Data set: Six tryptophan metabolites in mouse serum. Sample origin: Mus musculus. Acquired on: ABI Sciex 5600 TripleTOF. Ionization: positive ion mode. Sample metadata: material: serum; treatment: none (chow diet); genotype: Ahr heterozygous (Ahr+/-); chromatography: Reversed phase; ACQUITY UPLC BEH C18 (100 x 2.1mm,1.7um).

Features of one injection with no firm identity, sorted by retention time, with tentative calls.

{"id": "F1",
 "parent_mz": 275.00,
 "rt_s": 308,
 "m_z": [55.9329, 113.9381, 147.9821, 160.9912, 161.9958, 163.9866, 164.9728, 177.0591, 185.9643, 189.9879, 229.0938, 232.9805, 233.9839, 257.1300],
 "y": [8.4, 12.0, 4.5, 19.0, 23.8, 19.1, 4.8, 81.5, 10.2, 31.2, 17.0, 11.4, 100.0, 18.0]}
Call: Reads as inorganic or metal-containing ion. A better scan would help confirm this.

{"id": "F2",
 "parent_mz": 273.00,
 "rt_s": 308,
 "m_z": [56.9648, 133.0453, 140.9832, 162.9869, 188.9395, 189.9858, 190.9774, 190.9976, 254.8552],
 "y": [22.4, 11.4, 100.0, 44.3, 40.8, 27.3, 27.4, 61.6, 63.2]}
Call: Reads as inorganic or metal-containing ion. A better scan would help confirm this.

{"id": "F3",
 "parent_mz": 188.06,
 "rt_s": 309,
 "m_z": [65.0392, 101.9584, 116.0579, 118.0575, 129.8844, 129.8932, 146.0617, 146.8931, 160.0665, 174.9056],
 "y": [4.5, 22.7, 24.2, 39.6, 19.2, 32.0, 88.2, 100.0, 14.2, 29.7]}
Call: Reads as inorganic or metal-containing ion. A better scan would help confirm this.

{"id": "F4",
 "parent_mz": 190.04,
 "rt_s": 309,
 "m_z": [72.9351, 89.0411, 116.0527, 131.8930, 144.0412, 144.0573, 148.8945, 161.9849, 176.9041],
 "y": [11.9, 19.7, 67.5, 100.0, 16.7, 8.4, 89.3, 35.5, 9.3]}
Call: Reads as inorganic or metal-containing ion. A better scan would help confirm this.

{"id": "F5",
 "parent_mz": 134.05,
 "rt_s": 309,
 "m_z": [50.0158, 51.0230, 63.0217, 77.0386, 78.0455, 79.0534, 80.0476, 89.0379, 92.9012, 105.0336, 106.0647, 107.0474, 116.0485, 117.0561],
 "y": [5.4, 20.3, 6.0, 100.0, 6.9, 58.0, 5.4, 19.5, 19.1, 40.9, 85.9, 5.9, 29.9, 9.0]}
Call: Reads as inorganic or metal-containing ion. A better scan would help confirm this.

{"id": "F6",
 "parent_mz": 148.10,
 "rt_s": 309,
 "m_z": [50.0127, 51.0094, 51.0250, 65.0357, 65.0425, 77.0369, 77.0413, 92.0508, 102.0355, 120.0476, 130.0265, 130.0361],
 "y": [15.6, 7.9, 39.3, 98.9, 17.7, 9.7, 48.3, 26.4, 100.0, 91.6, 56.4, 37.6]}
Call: Reads as inorganic or metal-containing ion. A better scan would help confirm this.

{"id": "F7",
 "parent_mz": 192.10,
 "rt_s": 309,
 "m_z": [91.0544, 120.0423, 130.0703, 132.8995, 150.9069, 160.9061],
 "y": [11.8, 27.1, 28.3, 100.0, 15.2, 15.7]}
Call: Reads as inorganic or metal-containing ion. A better scan would help confirm this.

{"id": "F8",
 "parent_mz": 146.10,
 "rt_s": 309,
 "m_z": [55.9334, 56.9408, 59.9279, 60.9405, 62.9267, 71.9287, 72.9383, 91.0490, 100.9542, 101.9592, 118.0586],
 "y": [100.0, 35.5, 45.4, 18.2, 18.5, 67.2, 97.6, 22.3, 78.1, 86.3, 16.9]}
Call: Reads as inorganic or metal-containing ion.
